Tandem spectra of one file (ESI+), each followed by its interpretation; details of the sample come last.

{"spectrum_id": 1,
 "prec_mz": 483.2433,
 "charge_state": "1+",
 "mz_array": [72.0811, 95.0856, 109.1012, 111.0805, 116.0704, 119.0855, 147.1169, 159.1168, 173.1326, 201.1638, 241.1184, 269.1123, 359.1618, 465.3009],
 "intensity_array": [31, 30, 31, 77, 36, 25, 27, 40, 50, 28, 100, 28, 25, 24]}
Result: By mass alone: 173.1326 C13H17+, 159.1168 C12H15+, 147.1169 C11H15+, 119.0855 C9H11+, 116.0704 C5H10NO2+, 109.1012 C8H13+, 95.0856 C7H11+, 72.0811 C4H10N+. Retention 197 s.

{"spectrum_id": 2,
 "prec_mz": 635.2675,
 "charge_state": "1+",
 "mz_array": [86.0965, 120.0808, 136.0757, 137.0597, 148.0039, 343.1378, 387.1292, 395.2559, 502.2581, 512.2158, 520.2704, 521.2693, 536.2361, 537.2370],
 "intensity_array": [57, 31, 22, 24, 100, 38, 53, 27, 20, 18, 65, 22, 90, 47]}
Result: By mass alone: 120.0808 C8H10N+, 86.0965 C5H12N+. Commonly read as 120.0808 (phenylalanine immonium), 86.0965 (leucine or isoleucine immonium), though other structures fit. Retention 196 s.

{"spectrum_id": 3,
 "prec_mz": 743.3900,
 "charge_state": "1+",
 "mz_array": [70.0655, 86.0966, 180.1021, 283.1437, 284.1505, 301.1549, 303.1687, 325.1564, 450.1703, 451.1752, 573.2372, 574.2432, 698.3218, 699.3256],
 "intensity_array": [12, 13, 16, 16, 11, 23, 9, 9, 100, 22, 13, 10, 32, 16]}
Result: By mass alone: 86.0966 C5H12N+, 70.0655 C4H8N+. Retention 192 s.

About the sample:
Species: Mus musculus
Acquired on: Q Exactive
Preparation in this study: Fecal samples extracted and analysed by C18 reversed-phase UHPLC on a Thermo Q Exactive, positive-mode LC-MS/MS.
Sample: time: day 4 of sleep disruption; method: C18 RP UHPLC, Q Exactive, positive mode; latitude and longitude as deposited: 42.06 N, 87.67 W; treatment: control (no sleep disruption); strain: C57BL/6N; material: feces; medium: high-fat diet
Title: ONR MouseStudy
